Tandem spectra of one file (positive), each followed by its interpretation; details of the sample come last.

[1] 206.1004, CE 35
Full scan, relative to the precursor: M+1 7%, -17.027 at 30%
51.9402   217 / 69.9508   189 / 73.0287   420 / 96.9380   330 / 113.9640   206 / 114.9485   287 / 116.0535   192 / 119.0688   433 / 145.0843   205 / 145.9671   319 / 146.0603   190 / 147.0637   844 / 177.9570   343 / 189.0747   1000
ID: Composition C11H13N2O2+; not identified further. The selected precursor is its M+1 isotope peak. Retention time: 5.6 min.

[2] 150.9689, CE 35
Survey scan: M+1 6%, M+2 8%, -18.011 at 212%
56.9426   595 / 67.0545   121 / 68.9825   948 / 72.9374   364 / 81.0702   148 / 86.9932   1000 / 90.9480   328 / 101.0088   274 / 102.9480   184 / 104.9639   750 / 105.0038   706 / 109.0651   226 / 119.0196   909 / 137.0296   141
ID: Likely iron adduct ion: FeC2H7O4+. Retention time: 5.6 min.

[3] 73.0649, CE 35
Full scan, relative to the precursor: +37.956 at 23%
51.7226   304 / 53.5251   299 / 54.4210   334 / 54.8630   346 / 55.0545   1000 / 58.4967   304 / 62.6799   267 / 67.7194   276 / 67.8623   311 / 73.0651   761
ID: Composition C4H9O+; not identified further. This scan alone may not settle the call. Much of the strong signal is not assigned to this ion. Retention time: 5.7 min.

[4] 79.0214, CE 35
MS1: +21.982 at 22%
52.0032   59 / 53.5634   60 / 54.7079   53 / 61.0109   215 "C2H5S+ (H2O lost)" / 61.9997   60 / 62.0187   72 / 62.9903   66 "CH3OS+ (CH4 lost)" / 63.9982   1000 / 79.0217   698 "C2H7OS+ precursor"
ID: Likely Dimethyl sulfoxide, C[S+](C)[O-] or a close isomer (C2H6OS, [M+H]+). Retention time: 5.7 min.
Structure candidates for C2H6OS [M+H]+, most likely first: Dimethyl sulfoxide, C[S+](C)[O-] 0.45; something else 0.55

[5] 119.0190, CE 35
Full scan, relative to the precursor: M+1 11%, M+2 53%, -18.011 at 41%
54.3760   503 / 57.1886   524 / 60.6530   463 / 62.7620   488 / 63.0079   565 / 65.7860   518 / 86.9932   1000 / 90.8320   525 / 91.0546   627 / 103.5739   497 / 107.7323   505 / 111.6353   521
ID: Likely magnesium adduct ion: MgC2H7O4+. This scan alone may not settle the call. Retention time: 5.7 min.

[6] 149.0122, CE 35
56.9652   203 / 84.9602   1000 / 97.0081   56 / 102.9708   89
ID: Likely calcium adduct ion: CaC3H9O4+. The spectrum may be mixed. Retention time: 5.7 min.

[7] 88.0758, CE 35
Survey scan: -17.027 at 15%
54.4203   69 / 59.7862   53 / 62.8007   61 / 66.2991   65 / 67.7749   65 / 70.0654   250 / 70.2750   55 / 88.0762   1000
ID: Composition C4H10NO+; not identified further. This scan alone may not settle the call. Retention time: 5.7 min.

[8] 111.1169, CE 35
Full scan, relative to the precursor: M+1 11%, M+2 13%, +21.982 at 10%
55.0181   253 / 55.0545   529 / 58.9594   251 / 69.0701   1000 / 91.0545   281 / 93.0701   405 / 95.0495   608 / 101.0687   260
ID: Composition C8H15+; not identified further. Retention time: 5.7 min.

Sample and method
Organism: Vibrio cholerae
Mass spectrometer: Thermo Fusion Orbitrap
Study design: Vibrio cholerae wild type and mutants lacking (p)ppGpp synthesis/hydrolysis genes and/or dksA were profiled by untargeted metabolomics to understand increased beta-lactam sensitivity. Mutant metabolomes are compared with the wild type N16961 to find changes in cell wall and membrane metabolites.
This injection: strain: N16961 background; method: rp pos; material: bacterial cells; factor: mutanat; sample source: Bacterial origin
Project: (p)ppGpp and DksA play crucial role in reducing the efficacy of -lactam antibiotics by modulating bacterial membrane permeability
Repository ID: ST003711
